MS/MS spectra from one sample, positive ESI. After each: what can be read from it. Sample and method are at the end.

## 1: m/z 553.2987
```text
553.2974/100.0 "C27H46NaO10+ (precursor)"
535.2873/0.6 "C27H44NaO9+ (loss of H2O)"
483.2197/1.3 "C22H36NaO10+ (loss of C5H10)"
455.2273/0.5 "C23H35O9+ (loss of C4H11NaO)"
415.1952/0.7
391.2431/1.1
359.1337/0.6 "C16H23O9+"
331.1006/2.7 "C12H20NaO9+"
301.0887/0.5 "C11H18NaO8+"
275.0736/0.9 "C9H16NaO8+"
259.0791/0.5 "C9H16NaO7+"
201.0372/1.0 "C6H10NaO6+"
185.0420/2.8 "C6H10NaO5+"
184.0344/0.5
69.8788/0.5
```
A weak lead: MGMG 18:3;O, C27H46O10, [M+Na]+. Estimated probability 0.60. CE 27.5.

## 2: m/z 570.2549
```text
219.1016/100.0 "C13H15O3+"
201.0910/8.7 "C13H13O2+"
189.0910/23.0 "C12H13O2+"
174.0677/10.5 "C11H10O2+•"
159.0805/6.0 "C11H11O+"
157.0648/4.5 "C11H9O+"
131.0857/5.5 "C10H11+"
129.0701/4.7 "C10H9+"
```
[M+NH4]+ of C27H36O12; a weak lead is 5'-Methoxyisolariciresinol 3alpha-O-beta-glucopyranoside, COc1cc2c(cc1O)C(c1cc(OC)c(O)c(OC)c1)C(COC1OC(CO)C(O)C(O)C1O)C(CO)C2 or something close to it. Likely class: Lignan glycosides. Estimated probability 0.53. CE 27.5.
Candidates for C27H36O12 [M+NH4]+, with the chance of each: 5'-Methoxyisolariciresinol 3alpha-O-beta-glucopyranoside, COc1cc2c(cc1O)C(c1cc(OC)c(O)c(OC)c1)C(COC1OC(CO)C(O)C(O)C1O)C(CO)C2 0.17 | Lyoniside, COc1cc(C2c3c(cc(OC)c(O)c3OC)CC(CO)C2COC2OCC(O)C(O)C2O)cc(OC)c1O 0.13 | not listed 0.70

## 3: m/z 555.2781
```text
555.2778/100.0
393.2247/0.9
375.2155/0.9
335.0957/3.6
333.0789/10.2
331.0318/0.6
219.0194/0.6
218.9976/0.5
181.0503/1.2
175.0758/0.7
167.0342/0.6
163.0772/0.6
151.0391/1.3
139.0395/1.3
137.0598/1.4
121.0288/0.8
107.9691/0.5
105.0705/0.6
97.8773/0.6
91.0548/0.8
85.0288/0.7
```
By mass alone: 139.0395 C7H7O3+, 137.0598 C8H9O2+, 85.0288 C4H5O2+. CE 27.5.

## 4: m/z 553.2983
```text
553.2980/100.0 "C27H46NaO10+ (precursor)"
483.2213/1.8 "C22H36NaO10+ (loss of C5H10)"
455.2296/0.9
452.8471/0.6
422.5195/0.6
415.1917/1.0
373.1457/0.7
359.1291/0.9
331.1001/2.5 "C12H20NaO9+"
259.0798/2.1 "C9H16NaO7+"
203.0537/2.2
201.0372/1.3 "C6H10NaO6+"
185.0423/1.2 "C6H10NaO5+"
184.0343/0.5
157.0485/0.6
107.0861/0.7 "C8H11+"
96.0191/0.6
95.0108/0.6 "C3H4NaO2+"
84.0188/0.7
78.9366/0.6
67.0554/0.7
```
A weak lead: MGMG 18:3;O, C27H46O10, [M+Na]+. Estimated probability 0.56. CE 27.5.

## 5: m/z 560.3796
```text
560.3792/37.3 "C29H54NO9+ (precursor)"
515.3585/13.9 "C28H51O8+ (loss of CH3NO)"
403.2319/24.0 "C20H35O8+"
321.2420/5.8 "C20H33O3+"
278.1754/4.2 "C16H24NO3+"
277.2164/17.2 "C18H29O2+"
233.1902/12.2 "C16H25O+"
209.1169/7.2 "C12H17O3+"
205.1071/5.4 "C9H17O5+"
177.1119/9.1 "C8H17O4+"
165.0910/10.6 "C10H13O2+"
147.0803/10.2 "C10H11O+"
133.0862/18.3 "C6H13O3+"
121.0650/22.5 "C8H9O+"
119.0859/4.7 "C9H11+"
118.0780/4.5
105.0702/4.7 "C8H9+"
93.0704/9.4 "C7H9+"
91.0546/7.0 "C7H7+"
89.0603/26.6 "C4H9O2+"
87.0447/6.1 "C4H7O2+"
81.0705/5.4 "C6H9+"
73.0292/100.0 "C3H5O2+"
57.0708/39.4 "C4H9+"
```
C29H54NO9+; most likely C29H50O9 as [M+NH4]+. No structure assigned. Likely class: Benzene and substituted derivatives. Estimated probability 0.81. CE 27.5.
Candidates for C29H50O9 [M+NH4]+, with the chance of each: CC(C)(C)CC(C)(C)c1ccc(OCCOCCOCCOCCOCCOCCOCCOC=O)cc1 (in silico) 0.16 | not listed 0.84

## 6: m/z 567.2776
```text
567.2776/100.0 "C27H44NaO11+ (precursor)"
539.2832/0.8 "C26H44NaO10+ (loss of CO)"
523.3491/0.6
431.1894/3.1 "C18H32NaO10+"
405.2254/3.0 "C21H34NaO6+"
339.1024/0.5
331.0969/0.8
195.0268/0.5 "C7H8NaO5+"
193.8578/0.5
185.0419/0.7 "C6H10NaO5+"
178.0509/0.7
109.1013/0.5 "C8H13+"
93.0700/0.6 "C7H9+"
55.0551/0.5 "C4H7+"
```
Tentative composition C27H44NaO11+. Estimated probability 0.81. CE 27.5.

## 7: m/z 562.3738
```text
517.3212/32.8
485.2907/39.0 "C29H41O6+ (loss of C3H11NO)"
453.2641/19.2
207.1019/10.6 "C12H15O3+"
193.0858/14.0 "C11H13O3+"
183.0653/32.8 "C9H11O4+"
182.0573/10.6 "C9H10O4+•"
181.0859/14.8 "C10H13O3+"
177.0909/12.9 "C11H13O2+"
169.0858/7.1 "C9H13O3+"
169.0496/20.7 "C8H9O4+"
168.0788/8.4
168.0418/100.0 "C8H8O4+•"
167.0704/34.0 "C9H11O3+"
167.0340/10.1 "C8H7O4+"
166.0626/13.6 "C9H10O3+•"
165.0912/10.7 "C10H13O2+"
154.0623/23.0 "C8H10O3+•"
153.0546/27.2 "C8H9O3+"
152.0468/23.0 "C8H8O3+•"
151.0754/86.6 "C9H11O2+"
139.0752/8.5 "C8H11O2+"
139.0389/13.8 "C7H7O3+"
137.0597/23.1 "C8H9O2+"
125.0601/10.2 "C7H9O2+"
123.0444/14.6 "C7H7O2+"
121.0649/11.6 "C8H9O+"
67.0551/8.2 "C5H7+"
```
Tentative composition C32H52NO7+. Estimated probability 0.62. CE 27.5.

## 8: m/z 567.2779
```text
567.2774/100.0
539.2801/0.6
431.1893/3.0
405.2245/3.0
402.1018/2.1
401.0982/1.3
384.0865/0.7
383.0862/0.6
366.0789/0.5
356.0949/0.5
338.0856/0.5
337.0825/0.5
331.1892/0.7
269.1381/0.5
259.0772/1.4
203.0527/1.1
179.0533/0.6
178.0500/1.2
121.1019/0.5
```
Tentative composition C27H44NaO11+. CE 27.5.

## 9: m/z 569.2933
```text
569.2931/100.0 "C27H46NaO11+ (precursor)"
487.2158/1.2 "C21H36NaO11+ (loss of C6H10)"
471.2211/4.3 "C21H36NaO10+ (loss of C6H10O)"
457.2039/2.8 "C20H34NaO10+"
407.2415/1.1 "C21H36NaO6+"
259.0789/1.6 "C9H16NaO7+"
203.0525/1.5 "C6H12NaO6+"
185.0426/0.5 "C6H10NaO5+"
```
C27H46NaO11+; most likely C27H46O11 as [M+Na]+. No structure assigned. Estimated probability 0.90. CE 27.5.

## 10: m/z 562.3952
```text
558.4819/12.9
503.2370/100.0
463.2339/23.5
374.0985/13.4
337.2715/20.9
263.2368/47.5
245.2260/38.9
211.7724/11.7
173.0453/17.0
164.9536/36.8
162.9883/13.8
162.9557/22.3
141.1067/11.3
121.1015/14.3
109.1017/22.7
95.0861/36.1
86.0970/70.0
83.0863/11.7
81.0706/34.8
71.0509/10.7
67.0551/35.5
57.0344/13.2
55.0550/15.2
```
By mass alone: 121.1015 C9H13+, 109.1017 C8H13+, 95.0861 C7H11+, 86.0970 C5H12N+. Possible markers: 86.0970 (leucine or isoleucine immonium). CE 27.5.

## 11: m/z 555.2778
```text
555.2776/100.0 "C26H44NaO11+ (precursor)"
490.2702/0.6
423.2357/1.5 "C21H36NaO7+"
335.0952/3.5 "C11H20NaO10+"
333.0789/7.0 "C11H18NaO10+"
324.7307/0.5
203.8471/0.5
91.0546/0.7 "C7H7+"
81.0706/0.7 "C6H9+"
69.9344/1.7
69.9309/0.7
67.0552/0.5 "C5H7+"
58.0759/0.6
```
Tentative composition C26H44NaO11+. Likely class: Prenol lipids. Estimated probability 0.73. CE 27.5.

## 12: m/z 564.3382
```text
367.2480/29.9 "C21H35O5+"
349.2374/100.0
275.2006/41.9 "C18H27O2+"
269.1751/28.0 "C15H25O4+"
257.1905/19.1 "C18H25O+"
255.1592/26.1 "C14H23O4+"
227.1279/18.5 "C12H19O4+"
159.1168/13.3 "C12H15+"
147.1173/13.0 "C11H15+"
145.1013/20.3 "C11H13+"
135.1172/14.8 "C10H15+"
133.1014/17.2 "C10H13+"
131.0856/13.6 "C10H11+"
125.0963/14.7 "C8H13O+"
119.0857/21.5 "C9H11+"
117.0699/12.5 "C9H9+"
107.0859/41.8 "C8H11+"
105.0702/25.6 "C8H9+"
97.1017/16.8 "C7H13+"
95.0860/19.5 "C7H11+"
93.0705/28.7 "C7H9+"
91.0548/30.7 "C7H7+"
83.0862/13.4 "C6H11+"
81.0706/32.7 "C6H9+"
79.0549/32.1 "C6H7+"
69.0708/16.0 "C5H9+"
67.0550/31.4 "C5H7+"
55.0551/23.2 "C4H7+"
```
C27H50NO11+; most likely C27H46O11 as [M+NH4]+. No structure assigned. Estimated probability 0.96. CE 27.5.

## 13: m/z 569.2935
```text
569.2930/100.0 "C27H46NaO11+ (precursor)"
487.2146/1.5 "C21H36NaO11+ (loss of C6H10)"
479.2613/0.7 "C24H40NaO8+ (loss of C3H6O3)"
471.2200/7.3 "C21H36NaO10+ (loss of C6H10O)"
457.2037/3.5 "C20H34NaO10+"
407.2397/1.7 "C21H36NaO6+"
331.1006/0.9 "C12H20NaO9+"
185.0423/0.7 "C6H10NaO5+"
```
C27H46NaO11+; most likely C27H46O11 as [M+Na]+. No structure assigned. Estimated probability 0.89. CE 27.5.

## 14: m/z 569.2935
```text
569.2932/100.0 "C27H46NaO11+ (precursor)"
487.2158/1.1 "C21H36NaO11+ (loss of C6H10)"
471.2198/3.8 "C21H36NaO10+ (loss of C6H10O)"
457.2052/2.5 "C20H34NaO10+"
407.2404/1.9 "C21H36NaO6+"
331.1005/0.6 "C12H20NaO9+"
259.0792/0.6 "C9H16NaO7+"
185.0423/0.6 "C6H10NaO5+"
```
C27H46NaO11+; most likely C27H46O11 as [M+Na]+. No structure assigned. Estimated probability 0.90. CE 27.5.

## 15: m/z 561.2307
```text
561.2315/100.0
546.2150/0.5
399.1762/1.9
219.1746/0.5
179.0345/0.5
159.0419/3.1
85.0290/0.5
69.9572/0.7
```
By mass alone: 85.0290 C4H5O2+. CE 27.5.

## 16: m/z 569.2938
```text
569.2907/100.0 "C27H46NaO11+ (precursor)"
551.2822/20.8 "C27H44NaO10+ (loss of H2O)"
469.2062/4.6 "C21H34NaO10+"
455.1857/1.4
407.2386/1.5
389.2251/0.9
283.1512/1.6 "C13H24NaO5+"
259.0778/1.4
203.0519/1.5 "C6H12NaO6+"
81.0704/1.1 "C6H9+"
67.0550/1.0 "C5H7+"
```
C27H46NaO11+; most likely C27H46O11 as [M+Na]+. No structure assigned. Estimated probability 0.79. CE 27.5.

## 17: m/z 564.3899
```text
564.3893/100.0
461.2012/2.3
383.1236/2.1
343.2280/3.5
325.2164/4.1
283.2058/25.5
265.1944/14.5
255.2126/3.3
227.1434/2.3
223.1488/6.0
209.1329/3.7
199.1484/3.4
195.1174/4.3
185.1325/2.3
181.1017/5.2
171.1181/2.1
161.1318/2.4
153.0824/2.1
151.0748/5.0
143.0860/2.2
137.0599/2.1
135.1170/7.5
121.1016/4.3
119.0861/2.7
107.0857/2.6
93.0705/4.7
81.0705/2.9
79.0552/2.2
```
By mass alone: 143.0860 C11H11+, 137.0599 C8H9O2+, 135.1170 C10H15+, 121.1016 C9H13+, 119.0861 C9H11+, 107.0857 C8H11+. CE 27.5.

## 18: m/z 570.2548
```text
219.1016/100.0 "C13H15O3+"
201.0911/8.2 "C13H13O2+"
189.0910/22.5 "C12H13O2+"
174.0676/10.4 "C11H10O2+•"
159.0806/5.3 "C11H11O+"
157.0651/4.1 "C11H9O+"
131.0856/4.3 "C10H11+"
129.0700/4.6 "C10H9+"
```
[M+NH4]+ of C27H36O12; a weak lead is 5'-Methoxyisolariciresinol 3alpha-O-beta-glucopyranoside, COc1cc2c(cc1O)C(c1cc(OC)c(O)c(OC)c1)C(COC1OC(CO)C(O)C(O)C1O)C(CO)C2 or something close to it. Likely class: Lignan glycosides. Estimated probability 0.53. CE 27.5.
Candidates for C27H36O12 [M+NH4]+, with the chance of each: 5'-Methoxyisolariciresinol 3alpha-O-beta-glucopyranoside, COc1cc2c(cc1O)C(c1cc(OC)c(O)c(OC)c1)C(COC1OC(CO)C(O)C(O)C1O)C(CO)C2 0.17 | Lyoniside, COc1cc(C2c3c(cc(OC)c(O)c3OC)CC(CO)C2COC2OCC(O)C(O)C2O)cc(OC)c1O 0.13 | not listed 0.70

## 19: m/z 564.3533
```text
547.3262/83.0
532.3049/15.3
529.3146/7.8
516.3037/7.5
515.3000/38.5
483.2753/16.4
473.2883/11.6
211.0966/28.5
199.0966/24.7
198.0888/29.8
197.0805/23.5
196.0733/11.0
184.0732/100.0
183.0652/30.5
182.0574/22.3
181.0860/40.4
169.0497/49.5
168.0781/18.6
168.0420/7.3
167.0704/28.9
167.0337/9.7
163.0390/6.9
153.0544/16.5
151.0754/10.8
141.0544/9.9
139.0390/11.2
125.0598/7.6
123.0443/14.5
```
Mass differences fit NH3 to 547.3262. Formula candidates: C31H50NO8+, score 0.89. Top candidate: [M+NH4]+ of C31H46O8. Assuming C31H50NO8+: assigned ions: 547.3262 C31H47O8+, 529.3146 C31H45O7+, 515.3000 C30H43O7+, 483.2753 C29H39O6+, 211.0966 C11H15O4+, 199.0966 C10H15O4+, 197.0805 C10H13O4+, 183.0652 C9H11O4+, 181.0860 C10H13O3+, 169.0497 C8H9O4+, 167.0704 C9H11O3+, 167.0337 C8H7O4+, 163.0390 C9H7O3+, 153.0544 C8H9O3+, 151.0754 C9H11O2+, 141.0544 C7H9O3+, 139.0390 C7H7O3+, 125.0598 C7H9O2+, 123.0443 C7H7O2+. CE 27.5.

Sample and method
Organism listed for the study: Ardisia japonica
Acquired on: Q Exactive
Project: Reference metabolome of Ardisia japonica, several tissues, redundant spectra removed
